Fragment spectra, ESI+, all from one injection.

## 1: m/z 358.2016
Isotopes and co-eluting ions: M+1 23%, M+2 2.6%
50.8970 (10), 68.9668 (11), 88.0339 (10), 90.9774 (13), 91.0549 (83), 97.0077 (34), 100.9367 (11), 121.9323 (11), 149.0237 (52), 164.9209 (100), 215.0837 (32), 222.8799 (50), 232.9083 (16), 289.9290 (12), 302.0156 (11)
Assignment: Tentative composition C21H28NO4+. This scan alone may not settle the call. Some main peaks are unassigned, so the spectrum may be mixed. Retention time: 31 s. Energy setting: 27.5.

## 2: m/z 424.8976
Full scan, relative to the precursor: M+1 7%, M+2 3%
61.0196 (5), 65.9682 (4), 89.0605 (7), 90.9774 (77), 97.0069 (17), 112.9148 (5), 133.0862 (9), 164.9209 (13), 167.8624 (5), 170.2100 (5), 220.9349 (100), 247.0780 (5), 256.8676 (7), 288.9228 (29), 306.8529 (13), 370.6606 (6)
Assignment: Likely inorganic or metal-containing ion. This scan alone may not settle the call. (p = 0.78). Retention time: 31 s. Energy setting: 27.5.

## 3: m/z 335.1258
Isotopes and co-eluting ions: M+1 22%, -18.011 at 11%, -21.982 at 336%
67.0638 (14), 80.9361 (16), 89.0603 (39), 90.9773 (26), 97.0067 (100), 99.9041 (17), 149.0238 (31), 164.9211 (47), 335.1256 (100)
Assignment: Composition C19H20NaO4+; not identified further. Another ion of the same compound would help confirm this. Some main peaks are unassigned, so the spectrum may be mixed. Retention time: 31 s. Energy setting: 27.5.

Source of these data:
Sample origin: Homo sapiens
Instrument: Thermo Q Exactive Orbitrap
Strain: TERT-hWA
Method: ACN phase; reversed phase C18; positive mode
Time: day 6
Treatment: adipogenic differentiation cocktail
Material: Adipocyte spheroids
Extract: ACN phase
Project: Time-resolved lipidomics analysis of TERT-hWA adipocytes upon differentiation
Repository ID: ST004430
